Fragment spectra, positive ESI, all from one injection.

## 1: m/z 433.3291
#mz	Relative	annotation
210.9502	0.02
208.9538	0.02
149.0231	1.00	C8H5O3+
98.9838	0.15
What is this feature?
Tentative composition C27H45O4+. (p = 0.58). RT 45.2 min.
Structure candidates for C27H44O4 [M+H]+, most likely first: 16% 2-O-decyl 1-O-nonyl benzene-1,2-dicarboxylate, CCCCCCCCCCOC(=O)c1ccccc1C(=O)OCCCCCCCCC | 84% not listed

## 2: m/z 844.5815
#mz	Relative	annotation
665.4639	0.10
665.2651	0.03
664.4562	0.04
659.6010	0.06
617.8333	0.03
585.8825	0.04
541.4755	0.11
540.4694	0.04
520.5109	0.07
513.0012	0.03
484.2348	0.03
481.1195	0.03
353.8905	0.03
332.8231	0.03
282.2791	0.09	C18H36NO+
264.2681	1.00	C18H34N+
252.2684	0.09	C17H34N+
195.0027	0.07
184.0729	0.29	C5H15NO4P+
152.0894	0.05
149.0593	0.03
98.9975	0.03
What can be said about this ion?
Tentatively the lipid PE 44:8 (C49H82NO8P, [M+H]+). A better scan would help confirm this. (p = 0.68). RT 45.8 min.

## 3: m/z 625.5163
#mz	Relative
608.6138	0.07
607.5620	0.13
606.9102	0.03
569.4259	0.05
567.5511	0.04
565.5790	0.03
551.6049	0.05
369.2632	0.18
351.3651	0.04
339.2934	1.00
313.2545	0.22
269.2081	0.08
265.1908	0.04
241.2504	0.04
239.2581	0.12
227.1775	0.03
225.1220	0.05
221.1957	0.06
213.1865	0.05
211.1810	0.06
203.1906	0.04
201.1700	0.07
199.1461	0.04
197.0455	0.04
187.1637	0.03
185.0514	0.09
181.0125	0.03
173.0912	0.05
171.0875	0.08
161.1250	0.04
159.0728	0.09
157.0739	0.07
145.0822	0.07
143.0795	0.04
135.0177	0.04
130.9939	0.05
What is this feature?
The ion is C41H69O4+. A better scan would help confirm this. Much of the strong signal is not assigned to this ion. RT 45.1 min.

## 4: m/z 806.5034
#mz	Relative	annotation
589.4357	0.08
588.4321	1.00
371.2012	0.03
370.2187	0.61	C17H33NNaO6+
241.1364	0.09
Best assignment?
C48H69N3NaO6+; most likely C48H69N3O6 as [M+Na]+. No structure assigned. Likely class: Benzene and substituted derivatives. A better scan would help confirm this. (p = 0.75). RT 45.7 min.
Structure candidates for C48H69N3O6 [M+Na]+, most likely first: 30% Irganox 3114, CC(C)(C)c1cc(Cn2c(=O)n(Cc3cc(C(C)(C)C)c(O)c(C(C)(C)C)c3)c(=O)n(Cc3cc(C(C)(C)C)c(O)c(C(C)(C)C)c3)c2=O)cc(C(C)(C)C)c1O | 70% not listed

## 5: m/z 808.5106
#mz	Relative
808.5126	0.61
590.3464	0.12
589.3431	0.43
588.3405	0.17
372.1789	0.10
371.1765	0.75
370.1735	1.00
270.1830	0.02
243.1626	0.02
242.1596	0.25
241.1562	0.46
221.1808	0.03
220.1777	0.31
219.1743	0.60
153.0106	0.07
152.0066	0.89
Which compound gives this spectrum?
[M+Na]+ of C48H69N3O6; best candidate, uncertain: Irganox 3114, CC(C)(C)c1cc(Cn2c(=O)n(Cc3cc(C(C)(C)C)c(O)c(C(C)(C)C)c3)c(=O)n(Cc3cc(C(C)(C)C)c(O)c(C(C)(C)C)c3)c2=O)cc(C(C)(C)C)c1O. What was isolated is the M+2 isotope of that ion. (p = 0.61). RT 45.9 min.

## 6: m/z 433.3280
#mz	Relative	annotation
416.2475	0.02
383.3698	0.04
314.0872	0.02
313.2756	0.05
210.9503	0.04
163.1476	0.04	C12H19+
151.1492	0.02
149.1327	0.03
149.0231	1.00	C8H5O3+
137.1318	0.04	C10H17+
135.1174	0.03
123.1166	0.07	C9H15+
121.1016	0.03
119.0846	0.03
111.1167	0.02
109.1008	0.08	C8H13+
98.9839	0.49
95.0849	0.06	C7H11+
Annotation?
Tentative composition C27H45O4+. (p = 0.58). RT 46.5 min.
Structure candidates for C27H44O4 [M+H]+, most likely first: 16% 2-O-decyl 1-O-nonyl benzene-1,2-dicarboxylate, CCCCCCCCCCOC(=O)c1ccccc1C(=O)OCCCCCCCCC | 84% not listed

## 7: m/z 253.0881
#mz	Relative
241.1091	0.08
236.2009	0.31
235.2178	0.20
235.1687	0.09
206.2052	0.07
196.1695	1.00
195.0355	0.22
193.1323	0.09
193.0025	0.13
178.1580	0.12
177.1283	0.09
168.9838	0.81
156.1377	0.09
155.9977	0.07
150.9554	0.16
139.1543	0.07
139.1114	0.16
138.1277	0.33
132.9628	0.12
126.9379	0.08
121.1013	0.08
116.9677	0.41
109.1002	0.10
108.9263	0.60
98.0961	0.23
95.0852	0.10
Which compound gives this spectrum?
Fragments with one fitting formula: 139.1114 C9H15O+, 121.1013 C9H13+, 95.0852 C7H11+. RT 45.2 min.

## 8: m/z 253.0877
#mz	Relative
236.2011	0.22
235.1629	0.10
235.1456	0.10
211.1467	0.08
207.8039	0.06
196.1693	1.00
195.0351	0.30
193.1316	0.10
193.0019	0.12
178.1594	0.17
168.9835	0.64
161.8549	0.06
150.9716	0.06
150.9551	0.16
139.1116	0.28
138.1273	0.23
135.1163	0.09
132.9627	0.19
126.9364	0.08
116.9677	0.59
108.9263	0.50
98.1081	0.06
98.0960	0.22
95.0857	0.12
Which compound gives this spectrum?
Fragments with one fitting formula: 139.1116 C9H15O+, 135.1163 C10H15+, 95.0857 C7H11+. RT 46.2 min.

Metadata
Source: Homo sapiens
Mass spectrometer: LTQ Orbitrap Velos
Material: Calu-3 2B4 cells
Method: lipidomics, positive mode
Treatment: icMERS-CoV infection
Time: 7 hours
Dataset: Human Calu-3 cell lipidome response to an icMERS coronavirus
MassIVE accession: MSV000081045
